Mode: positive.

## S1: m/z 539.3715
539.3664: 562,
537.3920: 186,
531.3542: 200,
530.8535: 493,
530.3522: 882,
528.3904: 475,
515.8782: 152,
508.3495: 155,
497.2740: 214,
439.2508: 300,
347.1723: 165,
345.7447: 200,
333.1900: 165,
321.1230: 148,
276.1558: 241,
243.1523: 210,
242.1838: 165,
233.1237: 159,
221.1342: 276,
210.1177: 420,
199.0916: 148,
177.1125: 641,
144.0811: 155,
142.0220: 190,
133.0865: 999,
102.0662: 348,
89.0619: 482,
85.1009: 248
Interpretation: Fragments with one fitting formula: 144.0811 C10H10N+, 133.0865 C6H13O3+, 102.0662 C3H8N3O+, 85.1009 C6H13+. Possible markers: 133.0865 (polyethylene glycol unit). Observed at 406 s.

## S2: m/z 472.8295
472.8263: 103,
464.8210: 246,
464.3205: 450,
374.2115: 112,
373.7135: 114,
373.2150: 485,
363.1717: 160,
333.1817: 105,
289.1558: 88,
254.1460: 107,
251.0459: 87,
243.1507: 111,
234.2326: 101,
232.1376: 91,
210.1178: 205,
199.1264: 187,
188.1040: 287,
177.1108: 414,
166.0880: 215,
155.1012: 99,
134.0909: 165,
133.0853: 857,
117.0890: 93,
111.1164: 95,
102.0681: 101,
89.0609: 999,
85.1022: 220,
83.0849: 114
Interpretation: Fragments with one fitting formula: 111.1164 C8H15+, 89.0609 C4H9O2+, 85.1022 C6H13+, 83.0849 C6H11+. Possible markers: 89.0609 (polyethylene glycol unit). Observed at 408 s.

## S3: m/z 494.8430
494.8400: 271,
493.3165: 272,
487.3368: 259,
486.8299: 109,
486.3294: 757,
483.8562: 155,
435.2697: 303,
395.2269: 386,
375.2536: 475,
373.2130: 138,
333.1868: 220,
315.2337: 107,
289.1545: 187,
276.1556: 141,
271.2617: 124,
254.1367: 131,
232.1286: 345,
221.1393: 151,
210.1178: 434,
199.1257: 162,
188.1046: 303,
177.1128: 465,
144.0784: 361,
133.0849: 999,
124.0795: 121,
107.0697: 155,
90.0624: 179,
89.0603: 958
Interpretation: Fragments with one fitting formula: 107.0697 C4H11O3+, 89.0603 C4H9O2+. Possible markers: 89.0603 (polyethylene glycol unit). Observed at 408 s.

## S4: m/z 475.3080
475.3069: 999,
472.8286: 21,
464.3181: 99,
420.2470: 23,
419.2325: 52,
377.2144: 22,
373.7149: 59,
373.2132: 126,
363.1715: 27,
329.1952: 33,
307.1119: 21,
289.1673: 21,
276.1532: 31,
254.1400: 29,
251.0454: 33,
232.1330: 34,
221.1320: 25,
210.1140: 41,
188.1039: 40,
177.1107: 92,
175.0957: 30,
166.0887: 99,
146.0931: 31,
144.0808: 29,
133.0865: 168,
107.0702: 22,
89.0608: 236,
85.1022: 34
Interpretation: Tentative composition C28H43O6+. This scan alone may not settle the call. Observed at 408 s.

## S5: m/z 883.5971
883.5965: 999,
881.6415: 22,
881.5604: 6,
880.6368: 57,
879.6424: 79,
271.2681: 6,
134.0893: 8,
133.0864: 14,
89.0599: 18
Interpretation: Tentative composition C43H88NaO16+. This ion alone may not settle the call. Observed at 408 s.

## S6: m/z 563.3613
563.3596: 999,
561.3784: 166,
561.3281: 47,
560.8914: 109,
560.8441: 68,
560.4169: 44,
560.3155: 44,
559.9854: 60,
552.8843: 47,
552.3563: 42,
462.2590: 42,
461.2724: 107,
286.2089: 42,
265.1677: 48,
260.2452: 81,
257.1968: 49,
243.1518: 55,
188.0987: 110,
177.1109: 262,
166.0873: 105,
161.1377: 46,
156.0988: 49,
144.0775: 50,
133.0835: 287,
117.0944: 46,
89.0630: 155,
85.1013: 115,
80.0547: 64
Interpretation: Fragments with one fitting formula: 85.1013 C6H13+. Observed at 404 s.

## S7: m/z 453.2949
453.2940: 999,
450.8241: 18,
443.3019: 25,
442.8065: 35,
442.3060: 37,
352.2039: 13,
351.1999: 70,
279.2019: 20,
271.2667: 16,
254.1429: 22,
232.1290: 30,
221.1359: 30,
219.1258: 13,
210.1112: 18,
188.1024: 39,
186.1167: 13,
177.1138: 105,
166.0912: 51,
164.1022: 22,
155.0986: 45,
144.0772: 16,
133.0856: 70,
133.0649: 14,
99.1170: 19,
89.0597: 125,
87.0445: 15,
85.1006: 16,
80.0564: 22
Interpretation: Fragments with one fitting formula: 99.1170 C7H15+, 89.0597 C4H9O2+, 87.0445 C4H7O2+, 85.1006 C6H13+. Possible markers: 89.0597 (polyethylene glycol unit). Observed at 409 s.

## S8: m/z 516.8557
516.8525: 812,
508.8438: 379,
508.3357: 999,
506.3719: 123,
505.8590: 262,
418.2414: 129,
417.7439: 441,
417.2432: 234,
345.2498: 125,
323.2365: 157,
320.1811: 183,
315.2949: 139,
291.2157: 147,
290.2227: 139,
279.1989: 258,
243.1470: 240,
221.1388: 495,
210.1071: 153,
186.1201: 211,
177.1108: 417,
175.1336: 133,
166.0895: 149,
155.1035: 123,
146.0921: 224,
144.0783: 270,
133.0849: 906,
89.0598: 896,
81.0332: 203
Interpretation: Fragments with one fitting formula: 146.0921 C5H12N3O2+, 89.0598 C4H9O2+. Possible markers: 89.0598 (polyethylene glycol unit). Observed at 407 s.

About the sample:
Source: Homo sapiens
Mass spectrometer: maXis impact HD
Preparation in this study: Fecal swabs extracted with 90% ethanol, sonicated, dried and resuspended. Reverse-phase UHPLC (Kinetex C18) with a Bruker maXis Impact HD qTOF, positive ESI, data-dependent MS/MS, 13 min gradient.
Extract: 90% ethanol-water
Method: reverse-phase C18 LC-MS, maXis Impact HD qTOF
Material: stool (fecal swab)
Study: American Gut Phase 1 - Metabolomics
MassIVE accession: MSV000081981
